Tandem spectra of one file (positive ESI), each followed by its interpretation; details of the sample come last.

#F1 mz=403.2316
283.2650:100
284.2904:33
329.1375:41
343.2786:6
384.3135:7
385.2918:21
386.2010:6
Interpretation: Ion formula probably C20H35O8+. A better scan would help confirm this. Retention time: 32.2 min.

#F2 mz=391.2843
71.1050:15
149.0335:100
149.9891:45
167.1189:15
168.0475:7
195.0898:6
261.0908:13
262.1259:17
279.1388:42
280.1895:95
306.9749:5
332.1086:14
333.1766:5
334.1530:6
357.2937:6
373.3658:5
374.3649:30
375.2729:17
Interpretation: Composition C24H39O4+; not identified further. A better scan would help confirm this. Much of the strong signal is not assigned to this ion. Retention time: 32.4 min.

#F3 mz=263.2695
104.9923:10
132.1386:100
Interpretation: Ion formula probably C14H35N2O2+. Retention time: 32.4 min.
Peak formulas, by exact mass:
132.1386 C7H18NO+ (loss of C7H17NO)

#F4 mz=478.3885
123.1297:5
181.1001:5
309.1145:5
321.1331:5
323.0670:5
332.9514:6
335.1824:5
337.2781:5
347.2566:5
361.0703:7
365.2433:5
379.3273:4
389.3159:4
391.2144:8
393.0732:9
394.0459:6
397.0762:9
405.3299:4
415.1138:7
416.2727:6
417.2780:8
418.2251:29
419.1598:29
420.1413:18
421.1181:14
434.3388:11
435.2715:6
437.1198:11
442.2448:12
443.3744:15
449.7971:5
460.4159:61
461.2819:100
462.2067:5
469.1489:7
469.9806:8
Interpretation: Ion formula probably C29H52NO4+. A better scan would help confirm this. Retention time: 32.7 min.

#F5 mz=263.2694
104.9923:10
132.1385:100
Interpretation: Ion formula probably C14H35N2O2+. Retention time: 33.2 min.
Peak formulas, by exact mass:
132.1385 C7H18NO+ (loss of C7H17NO)

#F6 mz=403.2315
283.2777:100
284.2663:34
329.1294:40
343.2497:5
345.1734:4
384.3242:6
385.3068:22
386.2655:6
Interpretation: Ion formula probably C20H35O8+. A better scan would help confirm this. Retention time: 33.8 min.

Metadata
MS platform: LTQ Velos ETD
Run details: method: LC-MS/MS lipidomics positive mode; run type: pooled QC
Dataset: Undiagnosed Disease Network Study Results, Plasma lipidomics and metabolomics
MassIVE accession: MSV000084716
